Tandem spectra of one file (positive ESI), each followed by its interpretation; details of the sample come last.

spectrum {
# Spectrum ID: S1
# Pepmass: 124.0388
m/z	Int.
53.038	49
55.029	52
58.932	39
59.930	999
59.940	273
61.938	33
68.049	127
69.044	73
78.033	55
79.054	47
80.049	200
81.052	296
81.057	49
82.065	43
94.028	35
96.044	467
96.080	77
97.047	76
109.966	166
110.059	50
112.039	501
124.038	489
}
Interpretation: C6H6NO2+; most likely C6H5NO2 as [M+H]+. No structure assigned. Retention 16.9 min.

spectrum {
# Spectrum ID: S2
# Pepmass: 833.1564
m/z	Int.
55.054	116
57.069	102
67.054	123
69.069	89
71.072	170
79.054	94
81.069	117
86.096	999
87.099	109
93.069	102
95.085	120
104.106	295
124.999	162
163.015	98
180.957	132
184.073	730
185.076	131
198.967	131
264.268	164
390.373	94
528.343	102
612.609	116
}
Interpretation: Low-mass fragments fit 104.106 C5H14NO+, 95.085 C7H11+, 93.069 C7H9+, 86.096 C5H12N+, 81.069 C6H9+, 79.054 C6H7+, 69.069 C5H9+, 67.054 C5H7+, 57.069 C4H9+, 55.054 C4H7+. Commonly read as 104.106 (choline), though other structures fit. Retention 16.9 min.

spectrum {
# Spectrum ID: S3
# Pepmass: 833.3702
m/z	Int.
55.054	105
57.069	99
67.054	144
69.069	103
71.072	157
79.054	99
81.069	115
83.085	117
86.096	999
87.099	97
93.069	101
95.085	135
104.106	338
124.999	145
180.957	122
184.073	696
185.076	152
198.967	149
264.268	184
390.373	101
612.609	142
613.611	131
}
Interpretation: Low-mass fragments fit 104.106 C5H14NO+, 95.085 C7H11+, 93.069 C7H9+, 86.096 C5H12N+, 83.085 C6H11+, 81.069 C6H9+, 79.054 C6H7+, 69.069 C5H9+, 67.054 C5H7+, 57.069 C4H9+, 55.054 C4H7+. Commonly read as 104.106 (choline), though other structures fit. Retention 16.9 min.

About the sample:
Species: Homo sapiens
Instrument: Orbitrap Fusion Lumos
This injection: group: suite 3 material C; method: C18 HSS T3, positive mode; extract: cold ethanol protein precipitation; material: plasma (NIST RM 8231 suite)
Data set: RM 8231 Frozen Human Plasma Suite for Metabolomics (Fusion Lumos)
